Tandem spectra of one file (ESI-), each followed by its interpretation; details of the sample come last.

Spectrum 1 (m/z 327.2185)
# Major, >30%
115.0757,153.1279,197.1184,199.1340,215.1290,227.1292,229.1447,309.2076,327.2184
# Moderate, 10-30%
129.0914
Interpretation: Likely formula C18H32O5 ([M-H]-, ion C18H31O5-). CE 27.5.
Peak formulas, by exact mass: 327.2184 = precursor; 309.2076 = C18H29O4- (loss of H2O); 229.1447 = C12H21O4- (loss of C6H10O); 227.1292 = C12H19O4-; 215.1290 = C11H19O4-; 199.1340 = C11H19O3-; 197.1184 = C11H17O3-; 153.1279 = C10H17O-; 129.0914 = C7H13O2-

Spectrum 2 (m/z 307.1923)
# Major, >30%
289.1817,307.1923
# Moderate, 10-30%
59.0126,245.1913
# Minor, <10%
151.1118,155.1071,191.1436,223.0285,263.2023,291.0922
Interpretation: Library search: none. Candidate ion formulas, none certain: C18H27O4- (score 0.87, explains 39%). Assuming C18H27O4-: peaks explained: 289.1817 C18H25O3-, 263.2023 C17H27O2-, 245.1913 C17H25O-, 191.1436 C13H19O-, 155.1071 C9H15O2-. Mass differences fit H2O to 289.1817, CO2 to 263.2023. CE 27.5.

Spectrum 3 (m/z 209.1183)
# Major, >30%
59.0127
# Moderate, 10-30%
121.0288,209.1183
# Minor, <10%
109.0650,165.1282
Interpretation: Best ion formula, uncertain: C12H17O3-. This spectrum alone may not be enough to confirm it. CE 27.5.

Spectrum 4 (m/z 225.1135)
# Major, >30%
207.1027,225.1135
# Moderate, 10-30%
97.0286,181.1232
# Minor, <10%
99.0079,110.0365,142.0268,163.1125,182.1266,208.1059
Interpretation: Best ion formula, uncertain: C12H17O4-. This spectrum alone may not be enough to confirm it. CE 27.5.
Peak formulas, by exact mass: 225.1135 = precursor; 207.1027 = C12H15O3- (loss of H2O); 181.1232 = C11H17O2- (loss of CO2); 163.1125 = C11H15O- (loss of CH2O3)

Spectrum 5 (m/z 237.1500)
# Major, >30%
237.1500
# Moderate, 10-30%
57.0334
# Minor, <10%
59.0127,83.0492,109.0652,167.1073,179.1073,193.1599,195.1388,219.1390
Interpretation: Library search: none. No formula scored well. Mass differences fit C2H2O to 195.1388, CO2 to 193.1599. CE 27.5.

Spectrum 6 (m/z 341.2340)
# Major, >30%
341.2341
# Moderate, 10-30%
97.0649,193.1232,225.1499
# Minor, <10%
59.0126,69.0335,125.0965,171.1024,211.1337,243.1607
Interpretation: A weak lead: FA 18:2;O3 methyl ester, C19H34O5, [M-H]-. CE 27.5.
Peak formulas, by exact mass: 341.2341 = precursor; 243.1607 = C13H23O4- (loss of C6H10O); 225.1499 = C13H21O3-; 211.1337 = C12H19O3-; 193.1232 = C12H17O2-; 171.1024 = C9H15O3-; 125.0965 = C8H13O-

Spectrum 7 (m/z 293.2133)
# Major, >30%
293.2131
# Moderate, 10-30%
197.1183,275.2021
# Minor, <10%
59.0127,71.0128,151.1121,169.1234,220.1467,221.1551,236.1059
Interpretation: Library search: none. Candidate ion formulas, none certain: C18H29O3- (score 0.79, explains 47%). Assuming C18H29O3-: fragments: 275.2021 C18H27O2-, 221.1551 C14H21O2-, 197.1183 C11H17O3-, 169.1234 C10H17O2-. Mass differences fit H2O to 275.2021. CE 27.5.

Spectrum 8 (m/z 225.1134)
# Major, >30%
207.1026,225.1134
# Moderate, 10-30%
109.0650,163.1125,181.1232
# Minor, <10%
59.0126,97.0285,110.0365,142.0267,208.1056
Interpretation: Best ion formula, uncertain: C12H17O4-. This spectrum alone may not be enough to confirm it. CE 27.5.
Peak formulas, by exact mass: 225.1134 = precursor; 207.1026 = C12H15O3- (loss of H2O); 181.1232 = C11H17O2- (loss of CO2); 163.1125 = C11H15O- (loss of CH2O3)

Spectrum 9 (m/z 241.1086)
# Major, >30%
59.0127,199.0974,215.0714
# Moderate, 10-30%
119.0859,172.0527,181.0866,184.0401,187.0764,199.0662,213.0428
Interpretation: Composition C12H17O5-; not identified further. CE 27.5.

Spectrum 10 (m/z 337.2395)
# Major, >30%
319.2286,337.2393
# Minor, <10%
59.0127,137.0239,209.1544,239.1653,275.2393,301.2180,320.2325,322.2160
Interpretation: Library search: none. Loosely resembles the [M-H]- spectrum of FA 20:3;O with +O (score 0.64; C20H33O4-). Candidate ion formulas, none certain: C20H33O4- (score 0.86, explains 60%). Assuming C20H33O4-: fragment formulas: 319.2286 C20H31O3-, 301.2180 C20H29O2-, 275.2393 C19H31O-, 239.1653 C14H23O3-, 209.1544 C13H21O2-, 137.0239 C7H5O3-. Mass differences fit H2O to 319.2286. CE 27.5.

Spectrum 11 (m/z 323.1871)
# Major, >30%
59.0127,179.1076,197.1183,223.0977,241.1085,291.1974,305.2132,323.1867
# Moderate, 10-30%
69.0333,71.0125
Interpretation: Composition C18H27O5-; not identified further. CE 27.5.
Peak formulas, by exact mass: 323.1867 = precursor; 241.1085 = C12H17O5- (loss of C6H10); 223.0977 = C12H15O4-; 197.1183 = C11H17O3-; 179.1076 = C11H15O2-

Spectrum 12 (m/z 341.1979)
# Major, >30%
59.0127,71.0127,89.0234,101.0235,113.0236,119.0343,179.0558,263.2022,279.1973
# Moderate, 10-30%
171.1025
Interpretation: Likely formula C18H30O6 ([M-H]-, ion C18H29O6-). CE 27.5.

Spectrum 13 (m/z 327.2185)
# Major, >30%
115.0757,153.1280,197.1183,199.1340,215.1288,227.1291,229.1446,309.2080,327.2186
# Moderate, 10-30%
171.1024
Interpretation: Likely formula C18H32O5 ([M-H]-, ion C18H31O5-). CE 27.5.
Peak formulas, by exact mass: 327.2186 = precursor; 309.2080 = C18H29O4- (loss of H2O); 229.1446 = C12H21O4- (loss of C6H10O); 227.1291 = C12H19O4-; 215.1288 = C11H19O4-; 199.1340 = C11H19O3-; 197.1183 = C11H17O3-; 171.1024 = C9H15O3-; 153.1280 = C10H17O-

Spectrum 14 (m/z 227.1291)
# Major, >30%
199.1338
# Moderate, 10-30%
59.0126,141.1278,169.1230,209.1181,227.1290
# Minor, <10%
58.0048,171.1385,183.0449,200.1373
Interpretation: Best ion formula, uncertain: C12H19O4-. This spectrum alone may not be enough to confirm it. CE 27.5.
Peak formulas, by exact mass: 227.1290 = precursor; 209.1181 = C12H17O3- (loss of H2O); 199.1338 = C11H19O3- (loss of CO); 171.1385 = C10H19O2- (loss of C2O2); 169.1230 = C10H17O2- (loss of C2H2O2)

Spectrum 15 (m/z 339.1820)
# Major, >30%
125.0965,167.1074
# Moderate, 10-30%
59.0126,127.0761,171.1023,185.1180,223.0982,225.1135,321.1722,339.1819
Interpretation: Best ion formula, uncertain: C18H27O6-. CE 27.5.
Peak formulas, by exact mass: 339.1819 = precursor; 321.1722 = C18H25O5- (loss of H2O); 225.1135 = C12H17O4-; 223.0982 = C12H15O4-; 185.1180 = C10H17O3-; 171.1023 = C9H15O3-; 167.1074 = C10H15O2-; 127.0761 = C7H11O2-; 125.0965 = C8H13O-

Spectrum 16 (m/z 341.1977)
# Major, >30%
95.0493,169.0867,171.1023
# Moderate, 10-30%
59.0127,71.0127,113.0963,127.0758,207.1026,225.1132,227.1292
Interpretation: Best ion formula, uncertain: C18H29O6-. CE 27.5.
Peak formulas, by exact mass: 227.1292 = C12H19O4-; 225.1132 = C12H17O4-; 207.1026 = C12H15O3-; 171.1023 = C9H15O3-; 169.0867 = C9H13O3-; 127.0758 = C7H11O2-

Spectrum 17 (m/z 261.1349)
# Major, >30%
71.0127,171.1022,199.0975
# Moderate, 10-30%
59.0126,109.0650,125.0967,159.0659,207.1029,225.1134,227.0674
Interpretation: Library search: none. No formula scored well. Mass differences fit 2 H2O to 225.1134, 3 H2O to 207.1029. CE 27.5.

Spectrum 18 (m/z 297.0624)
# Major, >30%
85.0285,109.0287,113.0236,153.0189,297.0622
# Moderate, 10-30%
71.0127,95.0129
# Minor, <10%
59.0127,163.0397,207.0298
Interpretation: Best ion formula, uncertain: C13H13O8-. CE 27.5.

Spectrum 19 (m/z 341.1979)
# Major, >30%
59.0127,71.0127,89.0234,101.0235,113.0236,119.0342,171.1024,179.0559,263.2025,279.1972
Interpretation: Likely formula C18H30O6 ([M-H]-, ion C18H29O6-). CE 27.5.

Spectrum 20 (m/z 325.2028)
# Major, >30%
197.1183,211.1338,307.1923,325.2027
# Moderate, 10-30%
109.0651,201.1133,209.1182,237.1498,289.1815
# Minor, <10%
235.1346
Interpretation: A weak lead: FA 18:3;O3, C18H30O5, [M-H]-. CE 27.5.
Peak formulas, by exact mass: 325.2027 = precursor; 307.1923 = C18H27O4- (loss of H2O); 289.1815 = C18H25O3- (loss of 2 H2O); 237.1498 = C14H21O3- (loss of C4H8O2); 235.1346 = C14H19O3- (loss of C4H10O2); 211.1338 = C12H19O3-; 209.1182 = C12H17O3-; 201.1133 = C10H17O4-; 197.1183 = C11H17O3-

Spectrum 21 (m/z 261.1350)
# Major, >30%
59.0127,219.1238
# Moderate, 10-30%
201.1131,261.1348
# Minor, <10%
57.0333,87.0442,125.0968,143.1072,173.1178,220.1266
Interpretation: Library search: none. No formula scored well. Mass differences fit C2H2O to 219.1238, C2H4O2 to 201.1131. CE 27.5.

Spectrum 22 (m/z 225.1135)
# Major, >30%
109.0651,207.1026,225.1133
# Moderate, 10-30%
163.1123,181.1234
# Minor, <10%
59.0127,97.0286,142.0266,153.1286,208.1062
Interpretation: Best ion formula, uncertain: C12H17O4-. This spectrum alone may not be enough to confirm it. CE 27.5.
Peak formulas, by exact mass: 225.1133 = precursor; 207.1026 = C12H15O3- (loss of H2O); 181.1234 = C11H17O2- (loss of CO2); 163.1123 = C11H15O- (loss of CH2O3); 153.1286 = C10H17O- (loss of C2O3)

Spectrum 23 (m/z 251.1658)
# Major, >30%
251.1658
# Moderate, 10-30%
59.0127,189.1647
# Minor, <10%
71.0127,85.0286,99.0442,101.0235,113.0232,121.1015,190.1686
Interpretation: Likely formula C15H24O3 ([M-H]-, ion C15H23O3-). CE 27.5.

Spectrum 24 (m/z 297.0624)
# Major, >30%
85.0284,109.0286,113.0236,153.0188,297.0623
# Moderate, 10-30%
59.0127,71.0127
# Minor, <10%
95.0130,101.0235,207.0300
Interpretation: Best ion formula, uncertain: C13H13O8-. CE 27.5.

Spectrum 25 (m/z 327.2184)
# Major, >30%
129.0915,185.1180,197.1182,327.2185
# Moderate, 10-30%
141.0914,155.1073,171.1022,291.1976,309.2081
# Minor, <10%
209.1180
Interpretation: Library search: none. No formula scored well. Mass differences fit H2O to 309.2081, 2 H2O to 291.1976. CE 27.5.

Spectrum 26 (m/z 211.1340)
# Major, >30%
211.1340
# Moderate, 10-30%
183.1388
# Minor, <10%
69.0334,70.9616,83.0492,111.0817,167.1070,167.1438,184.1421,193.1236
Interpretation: Probably FA 12:2;O, C12H20O3, as [M-H]-. CE 27.5.
Peak formulas, by exact mass: 211.1340 = precursor; 193.1236 = C12H17O2- (loss of H2O); 183.1388 = C11H19O2- (loss of CO); 167.1438 = C11H19O- (loss of CO2)

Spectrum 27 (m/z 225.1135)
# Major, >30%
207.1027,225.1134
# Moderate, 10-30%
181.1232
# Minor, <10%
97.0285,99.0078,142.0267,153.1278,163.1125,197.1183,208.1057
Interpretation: Best ion formula, uncertain: C12H17O4-. This spectrum alone may not be enough to confirm it. CE 27.5.
Peak formulas, by exact mass: 225.1134 = precursor; 207.1027 = C12H15O3- (loss of H2O); 197.1183 = C11H17O3- (loss of CO); 181.1232 = C11H17O2- (loss of CO2); 163.1125 = C11H15O- (loss of CH2O3)

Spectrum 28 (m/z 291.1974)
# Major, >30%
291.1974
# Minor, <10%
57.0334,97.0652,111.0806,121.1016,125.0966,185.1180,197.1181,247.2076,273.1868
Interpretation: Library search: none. No formula scored well. Mass differences fit H2O to 273.1868, CO2 to 247.2076. CE 27.5.

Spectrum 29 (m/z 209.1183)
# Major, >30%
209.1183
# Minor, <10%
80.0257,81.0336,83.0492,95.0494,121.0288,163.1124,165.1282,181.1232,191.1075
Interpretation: Best ion formula, uncertain: C12H17O3-. This spectrum alone may not be enough to confirm it. CE 27.5.
Peak formulas, by exact mass: 209.1183 = precursor; 191.1075 = C12H15O2- (loss of H2O); 181.1232 = C11H17O2- (loss of CO); 165.1282 = C11H17O- (loss of CO2); 163.1124 = C11H15O- (loss of CH2O2); 121.0288 = C7H5O2- (loss of C5H12O)

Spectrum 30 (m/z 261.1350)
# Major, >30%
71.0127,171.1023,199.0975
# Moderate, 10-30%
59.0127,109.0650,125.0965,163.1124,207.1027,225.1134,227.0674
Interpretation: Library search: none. No formula scored well. Mass differences fit 2 H2O to 225.1134, 3 H2O to 207.1027. CE 27.5.

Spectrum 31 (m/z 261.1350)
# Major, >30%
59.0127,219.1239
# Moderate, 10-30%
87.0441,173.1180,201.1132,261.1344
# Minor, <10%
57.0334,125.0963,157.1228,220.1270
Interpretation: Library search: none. No formula scored well. Mass differences fit C2H2O to 219.1239, C2H4O2 to 201.1132. CE 27.5.

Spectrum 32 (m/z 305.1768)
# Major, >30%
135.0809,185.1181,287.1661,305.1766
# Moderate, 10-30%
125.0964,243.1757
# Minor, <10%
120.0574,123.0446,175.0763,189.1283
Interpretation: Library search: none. No formula scored well. Mass differences fit H2O to 287.1661. Fragments with one fitting formula: 120.0574 C6H6N3-. CE 27.5.

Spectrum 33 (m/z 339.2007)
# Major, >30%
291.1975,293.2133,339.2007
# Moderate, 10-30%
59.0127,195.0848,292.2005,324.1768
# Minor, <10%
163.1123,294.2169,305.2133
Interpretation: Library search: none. Candidate ion formulas, none certain: C19H31O3S- (score 0.16, explains 58%). Mass differences fit CH4S to 291.1975. CE 27.5.

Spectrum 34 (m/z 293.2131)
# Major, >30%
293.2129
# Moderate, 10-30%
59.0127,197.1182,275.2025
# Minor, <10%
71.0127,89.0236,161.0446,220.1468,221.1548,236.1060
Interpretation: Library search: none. No formula scored well. Mass differences fit H2O to 275.2025. CE 27.5.

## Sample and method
Organism listed for the study: Macadamia ternifolia
Mass spectrometer: Q Exactive
Data set: Reference metabolome of Macadamia ternifolia, several tissues, redundant spectra removed
